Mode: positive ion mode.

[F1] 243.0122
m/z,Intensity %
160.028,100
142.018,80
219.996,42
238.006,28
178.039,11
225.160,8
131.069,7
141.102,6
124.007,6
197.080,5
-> Probably not a sample metabolite as such: calcium adduct ion, CaC7H11N2O3S+. Estimated probability 0.64. Collision energy 20.

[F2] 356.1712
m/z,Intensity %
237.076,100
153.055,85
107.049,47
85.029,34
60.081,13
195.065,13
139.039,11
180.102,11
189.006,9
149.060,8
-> C17H26NO7+; most likely C17H25NO7 as [M+H]+. No structure assigned. Estimated probability 0.70. Collision energy 40.

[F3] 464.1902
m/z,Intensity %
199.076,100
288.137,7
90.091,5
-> Tentative formulas, best first: C21H31NNaO9+ 0.20. Collision energy 20.

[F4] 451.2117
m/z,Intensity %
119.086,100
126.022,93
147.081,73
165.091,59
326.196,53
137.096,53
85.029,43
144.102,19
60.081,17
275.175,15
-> Peaks explained: 147.081 C10H11O+, 126.022 C2H8NO3S+, 119.086 C9H11+. C19H35N2O8S+; most likely C19H34N2O8S as [M+H]+. No structure assigned. Estimated probability 0.72. Collision energy 40.
Chance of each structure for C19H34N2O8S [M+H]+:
  17% C[N+](C)(C)CC(CC(=O)[O-])OC(=O)CCCCCCC=CC(=O)NCCS(=O)(=O)O (in silico)
  83% other

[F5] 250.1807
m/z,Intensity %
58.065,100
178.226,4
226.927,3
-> [M+H]+ of C15H23NO2; best candidate, uncertain: N,O-Desmethyltramadol, CN(C)CC1CCCCC1(O)c1cccc(O)c1. Estimated probability 0.69. Collision energy 30.
Chance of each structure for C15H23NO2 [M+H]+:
  69% N,O-Desmethyltramadol, CN(C)CC1CCCCC1(O)c1cccc(O)c1
  31% other

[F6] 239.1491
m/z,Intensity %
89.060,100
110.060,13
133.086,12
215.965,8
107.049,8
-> Likely pentaethylene glycol, OCCOCCOCCOCCOCCO (C10H22O6, [M+H]+). Likely class: Organooxygen compounds. Estimated probability 0.86. Collision energy 30.
Chance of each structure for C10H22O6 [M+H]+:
  86% pentaethylene glycol, OCCOCCOCCOCCOCCO
  14% other

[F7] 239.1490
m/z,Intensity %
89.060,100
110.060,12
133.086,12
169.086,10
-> [M+H]+ of C10H22O6; best candidate, uncertain: pentaethylene glycol, OCCOCCOCCOCCOCCO. Estimated probability 0.57. Collision energy 30.
Chance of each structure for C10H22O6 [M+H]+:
  57% pentaethylene glycol, OCCOCCOCCOCCOCCO
  43% other

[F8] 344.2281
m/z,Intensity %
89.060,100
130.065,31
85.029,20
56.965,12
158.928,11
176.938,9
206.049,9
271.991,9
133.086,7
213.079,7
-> Tentative composition C14H34NO8+. Estimated probability 0.90. Collision energy 50.

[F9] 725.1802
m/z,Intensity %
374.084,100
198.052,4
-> Tentative composition C32H34N2NaO16+. This scan alone may not settle the call. Estimated probability 0.83. Collision energy 10.

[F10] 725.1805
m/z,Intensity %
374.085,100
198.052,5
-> Tentative composition C32H34N2NaO16+. This scan alone may not settle the call. Estimated probability 0.83. Collision energy 10.

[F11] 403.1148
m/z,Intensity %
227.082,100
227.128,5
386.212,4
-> Precursor loses C6H8O6 to 227.082. Tentative composition C19H19N2O8+. This scan alone may not settle the call. Estimated probability 0.72. Collision energy 15.
Chance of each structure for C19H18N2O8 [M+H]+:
  10% Cc1nc(C(=O)OC2OC(C(=O)O)C(O)C(O)C2O)cc2c1[nH]c1ccccc12 (in silico)
  90% other

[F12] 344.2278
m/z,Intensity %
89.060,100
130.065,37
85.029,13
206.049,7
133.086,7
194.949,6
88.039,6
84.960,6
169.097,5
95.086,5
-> Tentative composition C14H34NO8+. Estimated probability 0.65. Collision energy 50.

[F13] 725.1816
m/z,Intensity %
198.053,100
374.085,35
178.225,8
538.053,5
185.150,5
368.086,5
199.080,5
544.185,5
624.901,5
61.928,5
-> Tentative composition C32H34N2NaO16+. This scan alone may not settle the call. Estimated probability 0.83. Collision energy 25.
Chance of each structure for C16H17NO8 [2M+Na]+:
  26% Indolylacetylglucuronide, O=C(Cc1c[nH]c2ccccc12)OC1OC(C(=O)O)C(O)C(O)C1O
  74% other

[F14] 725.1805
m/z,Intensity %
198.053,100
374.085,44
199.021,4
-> Fragment formulas: 374.085 C16H17NNaO8+, 199.021 C6H8NaO6+, 198.053 C10H9NNaO2+. Tentative composition C32H34N2NaO16+. Estimated probability 0.84. Collision energy 25.
Chance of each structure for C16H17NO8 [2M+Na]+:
  30% Indolylacetylglucuronide, O=C(Cc1c[nH]c2ccccc12)OC1OC(C(=O)O)C(O)C(O)C1O
  70% other

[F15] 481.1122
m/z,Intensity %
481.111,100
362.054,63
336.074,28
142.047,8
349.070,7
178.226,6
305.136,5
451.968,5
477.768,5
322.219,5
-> Precursor loses C5H8O4 to 349.070. Fragments: 362.054 C12H13N5NaO5S+, 336.074 C11H15N5NaO4S+, 142.047 C4H9NNaO3+. C16H22N6NaO8S+; most likely C16H22N6O8S as [M+Na]+. No structure assigned. Likely class: Purine nucleosides. Estimated probability 0.81. Collision energy 15.
Chance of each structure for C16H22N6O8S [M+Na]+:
  48% CSc1nc(NC(=O)NC(C(=O)O)C(C)O)c2ncn(C3OC(CO)C(O)C3O)c2n1
  3% CSc1nc(NC(=O)NC(C(=O)O)C(C)O)c2ncn(C3(CO)OCC(O)C3O)c2n1
  49% other

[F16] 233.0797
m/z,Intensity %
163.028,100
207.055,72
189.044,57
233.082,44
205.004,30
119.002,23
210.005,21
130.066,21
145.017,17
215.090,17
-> By mass alone: 130.066 C9H8N+. Possible markers: 130.066 (indole methylene). Collision energy 20.

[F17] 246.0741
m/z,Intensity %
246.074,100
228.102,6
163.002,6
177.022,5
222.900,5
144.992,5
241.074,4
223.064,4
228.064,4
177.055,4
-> Precursor loses H2O to 228.064. Collision energy 20.

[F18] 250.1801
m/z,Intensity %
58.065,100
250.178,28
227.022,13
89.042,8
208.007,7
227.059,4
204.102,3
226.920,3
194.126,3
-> [M+H]+ of C15H23NO2; best candidate, uncertain: N,O-Desmethyltramadol, CN(C)CC1CCCCC1(O)c1cccc(O)c1. Estimated probability 0.68. Collision energy 20.
Chance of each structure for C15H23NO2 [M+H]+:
  68% N,O-Desmethyltramadol, CN(C)CC1CCCCC1(O)c1cccc(O)c1
  32% other

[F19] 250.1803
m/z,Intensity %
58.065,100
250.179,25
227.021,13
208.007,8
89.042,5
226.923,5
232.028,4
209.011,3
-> [M+H]+ of C15H23NO2; best candidate, uncertain: N,O-Desmethyltramadol, CN(C)CC1CCCCC1(O)c1cccc(O)c1. Estimated probability 0.67. Collision energy 20.
Chance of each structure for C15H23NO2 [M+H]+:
  67% N,O-Desmethyltramadol, CN(C)CC1CCCCC1(O)c1cccc(O)c1
  33% other

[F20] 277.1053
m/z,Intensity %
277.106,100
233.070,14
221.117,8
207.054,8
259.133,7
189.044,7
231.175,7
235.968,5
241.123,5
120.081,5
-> By mass alone: 120.081 C8H10N+. Possible markers: 120.081 (phenylalanine immonium). Collision energy 20.

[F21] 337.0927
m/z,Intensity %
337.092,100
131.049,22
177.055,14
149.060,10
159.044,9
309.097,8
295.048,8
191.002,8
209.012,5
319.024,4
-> Precursor loses CO to 309.097. Collision energy 20.

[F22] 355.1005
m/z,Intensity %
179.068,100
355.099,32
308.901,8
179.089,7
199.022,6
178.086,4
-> Precursor loses C6H8O6 to 179.068. Collision energy 20.

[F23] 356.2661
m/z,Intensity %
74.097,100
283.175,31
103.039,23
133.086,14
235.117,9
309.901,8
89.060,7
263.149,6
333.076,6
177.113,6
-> Tentative composition C16H38NO7+. Estimated probability 0.80. Collision energy 20.

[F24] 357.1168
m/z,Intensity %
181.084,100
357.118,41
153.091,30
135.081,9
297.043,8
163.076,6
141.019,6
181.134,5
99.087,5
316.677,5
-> Precursor loses C6H8O6 to 181.084. By mass alone: 153.091 C9H13O2+, 141.019 C6H5O4+, 135.081 C9H11O+. Collision energy 20.

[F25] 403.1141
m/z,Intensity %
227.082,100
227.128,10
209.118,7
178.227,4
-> Precursor loses C6H8O6 to 227.082. C19H19N2O8+; most likely C19H18N2O8 as [M+H]+. No structure assigned. This scan alone may not settle the call. Estimated probability 0.79. Collision energy 20.
Chance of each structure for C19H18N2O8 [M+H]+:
  12% Cc1nc(C(=O)OC2OC(C(=O)O)C(O)C(O)C2O)cc2c1[nH]c1ccccc12 (in silico)
  88% other

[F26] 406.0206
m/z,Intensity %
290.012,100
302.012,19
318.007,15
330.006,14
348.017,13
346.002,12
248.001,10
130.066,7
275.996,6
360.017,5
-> By mass alone: 130.066 C9H8N+. Tentative formulas, best first: C15H13NNaO9S+ 0.38; C14H14Cl2N3O7+ 0.13. Collision energy 20.

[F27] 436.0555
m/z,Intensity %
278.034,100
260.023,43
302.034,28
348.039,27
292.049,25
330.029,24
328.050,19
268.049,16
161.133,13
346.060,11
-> Precursor loses C6H8O6 to 260.023. By mass alone: 161.133 C12H17+. Tentative formulas, best first: C18H19N3O4PS2+ 0.13. Collision energy 20.

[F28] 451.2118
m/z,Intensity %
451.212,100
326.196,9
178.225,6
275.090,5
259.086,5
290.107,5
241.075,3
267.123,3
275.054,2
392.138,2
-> Precursor loses C3H9N to 392.138. Tentative composition C19H35N2O8S+. This scan alone may not settle the call. Collision energy 20.

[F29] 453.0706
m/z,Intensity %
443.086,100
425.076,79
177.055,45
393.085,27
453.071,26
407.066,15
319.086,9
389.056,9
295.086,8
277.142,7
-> Precursor loses CO to 425.076, CH2O2 to 407.066. Collision energy 20.

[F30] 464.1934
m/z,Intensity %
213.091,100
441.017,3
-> Unknown. Collision energy 20.

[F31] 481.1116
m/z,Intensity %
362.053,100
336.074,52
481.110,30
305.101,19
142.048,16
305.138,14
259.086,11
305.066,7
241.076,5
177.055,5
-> Fragment formulas: 362.053 C12H13N5NaO5S+, 259.086 C9H15N4O3S+, 142.048 C4H9NNaO3+. C16H22N6NaO8S+; most likely C16H22N6O8S as [M+Na]+. No structure assigned. Likely class: Purine nucleosides. Estimated probability 0.82. Collision energy 20.
Chance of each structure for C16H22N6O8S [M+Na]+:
  48% CSc1nc(NC(=O)NC(C(=O)O)C(C)O)c2ncn(C3OC(CO)C(O)C3O)c2n1
  3% CSc1nc(NC(=O)NC(C(=O)O)C(C)O)c2ncn(C3(CO)OCC(O)C3O)c2n1
  49% other

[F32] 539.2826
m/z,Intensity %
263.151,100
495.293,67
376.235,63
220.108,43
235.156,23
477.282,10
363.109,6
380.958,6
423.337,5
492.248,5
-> Precursor loses CO2 to 495.293. Collision energy 20.

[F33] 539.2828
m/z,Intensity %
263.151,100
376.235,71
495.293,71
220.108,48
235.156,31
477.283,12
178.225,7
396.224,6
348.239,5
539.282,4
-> Precursor loses CO2 to 495.293. Collision energy 20.

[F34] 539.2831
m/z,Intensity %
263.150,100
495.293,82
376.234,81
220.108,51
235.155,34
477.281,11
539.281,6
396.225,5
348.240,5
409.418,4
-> Precursor loses CO2 to 495.293. Collision energy 20.

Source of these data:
Organism listed for the study: Homo sapiens
Study: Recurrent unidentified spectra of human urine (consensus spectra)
